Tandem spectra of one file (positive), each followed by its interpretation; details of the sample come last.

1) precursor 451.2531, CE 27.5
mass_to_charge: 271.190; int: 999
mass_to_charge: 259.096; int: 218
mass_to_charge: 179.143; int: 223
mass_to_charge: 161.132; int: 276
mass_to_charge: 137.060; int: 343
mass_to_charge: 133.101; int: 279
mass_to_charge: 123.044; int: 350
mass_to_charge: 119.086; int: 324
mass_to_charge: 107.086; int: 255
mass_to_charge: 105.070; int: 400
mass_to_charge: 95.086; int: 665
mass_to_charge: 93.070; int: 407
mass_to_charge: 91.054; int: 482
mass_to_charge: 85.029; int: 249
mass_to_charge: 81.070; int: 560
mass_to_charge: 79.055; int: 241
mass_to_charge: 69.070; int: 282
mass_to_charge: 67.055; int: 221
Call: Losses from the precursor: C6H12O6 to 271.190. By mass alone: 161.132 C12H17+, 133.101 C10H13+, 123.044 C7H7O2+, 119.086 C9H11+, 107.086 C8H11+, 105.070 C8H9+, 95.086 C7H11+, 93.070 C7H9+, 91.054 C7H7+, 85.029 C4H5O2+, 81.070 C6H9+, 69.070 C5H9+. Often a marker: 91.054 (benzyl or tropylium); isomers are possible.

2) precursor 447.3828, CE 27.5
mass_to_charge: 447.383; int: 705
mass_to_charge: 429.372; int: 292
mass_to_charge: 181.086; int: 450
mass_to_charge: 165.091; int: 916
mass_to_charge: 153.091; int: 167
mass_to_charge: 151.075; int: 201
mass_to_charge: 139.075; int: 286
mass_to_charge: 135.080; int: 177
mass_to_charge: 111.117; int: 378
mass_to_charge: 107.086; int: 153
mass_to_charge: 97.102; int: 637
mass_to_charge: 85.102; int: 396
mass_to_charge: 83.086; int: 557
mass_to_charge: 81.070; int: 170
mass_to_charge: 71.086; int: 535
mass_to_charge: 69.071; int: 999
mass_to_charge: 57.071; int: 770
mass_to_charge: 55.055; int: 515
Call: Ion C29H51O3+, likely [M+H]+ of C29H50O3; structure open.
Assigned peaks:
  447.383: precursor
  429.372: C29H49O2+
  181.086: C10H13O3+
  165.091: C10H13O2+
  153.091: C9H13O2+
  151.075: C9H11O2+
  139.075: C8H11O2+
  135.080: C9H11O+
  111.117: C8H15+
  107.086: C8H11+
  97.102: C7H13+
  85.102: C6H13+
  83.086: C6H11+
  81.070: C6H9+
  71.086: C5H11+
  69.071: C5H9+
  57.071: C4H9+
  55.055: C4H7+
Ranked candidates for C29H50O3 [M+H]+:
  Tocopherylquinone, CC1=C(C)C(=O)C(CCC(C)(O)CCCC(C)CCCC(C)CCCC(C)C)=C(C)C1=O: 30%
  Cc1c(O)c(C)c2c(c1CO)OC(C)(CCCC(C)CCCC(C)CCCC(C)C)CC2: 16%
  CC1=C(C)C2(O)OC(C)(CCCC(C)CCCC(C)CCCC(C)C)CCC2=C(C)C1=O: 10%
  CC1=C(C)C2=C(CCC(C)(CCCC(C)CCCC(C)CCCC(C)C)O2)C(C)(O)C1=O: 7%
  Cc1c(C)c2c(c(C)c1OO)CCC(C)(CCCC(C)CCCC(C)CCCC(C)C)O2: 6%
  other: 31%

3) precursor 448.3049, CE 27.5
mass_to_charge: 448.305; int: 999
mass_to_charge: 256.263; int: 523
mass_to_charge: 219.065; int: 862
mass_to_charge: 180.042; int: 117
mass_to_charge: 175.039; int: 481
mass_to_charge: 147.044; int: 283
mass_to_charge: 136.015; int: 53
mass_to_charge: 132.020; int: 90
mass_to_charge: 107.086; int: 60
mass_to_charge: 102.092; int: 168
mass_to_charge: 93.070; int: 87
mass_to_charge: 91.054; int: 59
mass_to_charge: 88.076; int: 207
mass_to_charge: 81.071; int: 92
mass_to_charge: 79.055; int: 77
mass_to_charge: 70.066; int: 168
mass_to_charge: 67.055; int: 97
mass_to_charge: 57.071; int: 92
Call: Ion formula probably C26H42NO5+.
Assigned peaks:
  448.305: precursor
  256.263: C16H34NO+
  219.065: C12H11O4+
  180.042: C9H8O4+•
  175.039: C10H7O3+
  147.044: C9H7O2+
  107.086: C8H11+
  102.092: C5H12NO+
  93.070: C7H9+
  91.054: C7H7+
  88.076: C4H10NO+
  81.071: C6H9+
  79.055: C6H7+
  70.066: C4H8N+
  67.055: C5H7+
  57.071: C4H9+

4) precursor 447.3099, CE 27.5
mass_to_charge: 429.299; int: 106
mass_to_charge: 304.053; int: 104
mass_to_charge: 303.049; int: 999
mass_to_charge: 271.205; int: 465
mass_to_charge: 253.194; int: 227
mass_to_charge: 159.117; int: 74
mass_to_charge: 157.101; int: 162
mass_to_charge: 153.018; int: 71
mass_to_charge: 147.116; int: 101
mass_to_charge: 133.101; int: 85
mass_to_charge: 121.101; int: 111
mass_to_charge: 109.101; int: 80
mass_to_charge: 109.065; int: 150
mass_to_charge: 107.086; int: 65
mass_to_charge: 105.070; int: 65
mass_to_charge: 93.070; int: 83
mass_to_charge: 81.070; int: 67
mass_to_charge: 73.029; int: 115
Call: Ion C27H43O5+, likely [M+H]+ of C27H42O5; structure open.
Assigned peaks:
  429.299: C27H41O4+
  271.205: C19H27O+
  253.194: C19H25+
  159.117: C12H15+
  157.101: C12H13+
  153.018: C7H5O4+
  147.116: C11H15+
  133.101: C10H13+
  121.101: C9H13+
  109.101: C8H13+
  109.065: C7H9O+
  107.086: C8H11+
  105.070: C8H9+
  93.070: C7H9+
  81.070: C6H9+
  73.029: C3H5O2+

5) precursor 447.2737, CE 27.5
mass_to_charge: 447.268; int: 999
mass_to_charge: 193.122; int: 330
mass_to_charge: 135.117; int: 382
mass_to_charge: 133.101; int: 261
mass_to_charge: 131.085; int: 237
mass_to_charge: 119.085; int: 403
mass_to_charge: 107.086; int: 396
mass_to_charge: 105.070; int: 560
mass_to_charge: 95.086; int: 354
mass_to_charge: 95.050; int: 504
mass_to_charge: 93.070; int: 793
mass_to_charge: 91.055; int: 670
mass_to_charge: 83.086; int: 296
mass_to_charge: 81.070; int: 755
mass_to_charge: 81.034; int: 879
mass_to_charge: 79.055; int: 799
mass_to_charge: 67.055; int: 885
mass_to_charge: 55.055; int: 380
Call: By mass alone: 135.117 C10H15+, 133.101 C10H13+, 131.085 C10H11+, 119.085 C9H11+, 107.086 C8H11+, 105.070 C8H9+, 95.086 C7H11+, 95.050 C6H7O+, 93.070 C7H9+, 91.055 C7H7+, 83.086 C6H11+, 81.070 C6H9+, 81.034 C5H5O+, 79.055 C6H7+. Often a marker: 91.055 (benzyl or tropylium); isomers are possible.

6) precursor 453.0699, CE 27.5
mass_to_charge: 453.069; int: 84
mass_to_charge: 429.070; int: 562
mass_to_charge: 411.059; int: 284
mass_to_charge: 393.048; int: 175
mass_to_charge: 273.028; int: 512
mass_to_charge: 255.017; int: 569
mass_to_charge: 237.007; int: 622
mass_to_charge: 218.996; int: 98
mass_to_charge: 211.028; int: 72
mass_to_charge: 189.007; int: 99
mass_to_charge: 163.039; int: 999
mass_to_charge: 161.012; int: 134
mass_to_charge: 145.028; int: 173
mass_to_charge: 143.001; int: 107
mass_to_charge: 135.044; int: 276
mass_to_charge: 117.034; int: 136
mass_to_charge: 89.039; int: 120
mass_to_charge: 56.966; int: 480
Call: Probably not a sample metabolite as such: calcium adduct ion, CaC18H21O11+.

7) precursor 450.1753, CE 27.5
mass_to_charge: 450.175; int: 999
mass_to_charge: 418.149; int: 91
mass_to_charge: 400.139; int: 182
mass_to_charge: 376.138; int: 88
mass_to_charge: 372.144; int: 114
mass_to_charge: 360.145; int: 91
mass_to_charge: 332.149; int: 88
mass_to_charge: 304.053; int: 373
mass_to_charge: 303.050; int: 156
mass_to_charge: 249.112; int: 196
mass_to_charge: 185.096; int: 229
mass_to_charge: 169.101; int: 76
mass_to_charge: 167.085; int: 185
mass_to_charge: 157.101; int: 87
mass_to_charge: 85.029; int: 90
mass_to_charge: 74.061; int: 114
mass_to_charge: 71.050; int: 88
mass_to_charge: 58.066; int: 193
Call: Losses from the precursor: CH4O to 418.149. Formula candidates: C22H28NO9+ (81% of fragment height). If C22H28NO9+: fragment formulas: 418.149 C21H24NO8+, 400.139 C21H22NO7+, 376.138 C19H22NO7+, 372.144 C20H22NO6+, 360.145 C19H22NO6+, 332.149 C18H22NO5+, 303.050 C15H11O7+, 249.112 C14H17O4+, 185.096 C13H13O+, 169.101 C13H13+, 167.085 C13H11+, 157.101 C12H13+, 85.029 C4H5O2+, 71.050 C4H7O+.

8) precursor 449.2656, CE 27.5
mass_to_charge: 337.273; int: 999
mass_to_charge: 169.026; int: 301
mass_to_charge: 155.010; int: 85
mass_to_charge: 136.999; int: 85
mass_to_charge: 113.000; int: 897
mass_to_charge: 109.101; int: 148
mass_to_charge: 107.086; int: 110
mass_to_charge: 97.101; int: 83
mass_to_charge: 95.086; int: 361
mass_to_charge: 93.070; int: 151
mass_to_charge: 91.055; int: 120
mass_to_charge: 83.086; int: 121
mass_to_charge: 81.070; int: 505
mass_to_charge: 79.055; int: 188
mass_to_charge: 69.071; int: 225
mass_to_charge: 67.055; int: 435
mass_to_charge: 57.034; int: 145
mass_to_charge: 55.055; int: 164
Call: Ion C22H42O7P+, likely [M+H]+ of C22H41O7P; structure open.
Assigned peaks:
  337.273: C21H37O3+
  169.026: C4H10O5P+
  155.010: C3H8O5P+
  136.999: C3H6O4P+
  113.000: CH6O4P+
  109.101: C8H13+
  107.086: C8H11+
  97.101: C7H13+
  95.086: C7H11+
  93.070: C7H9+
  91.055: C7H7+
  83.086: C6H11+
  81.070: C6H9+
  79.055: C6H7+
  69.071: C5H9+
  67.055: C5H7+
  57.034: C3H5O+
  55.055: C4H7+
Ranked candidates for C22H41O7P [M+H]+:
  CCCCCC=CCC=CCCCCCCCC(=O)OCC(O)COP(=O)(O)OC: 50%
  CCCCCC=CCC=CCCCCCCCC(=O)OC(CO)COP(=O)(O)OC (in silico): 4%
  other: 46%

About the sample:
Study organism: Dioscorea bulbifera
Mass spectrometer: Q Exactive
Data set: Reference metabolome of Dioscorea bulbifera, several tissues, redundant spectra removed
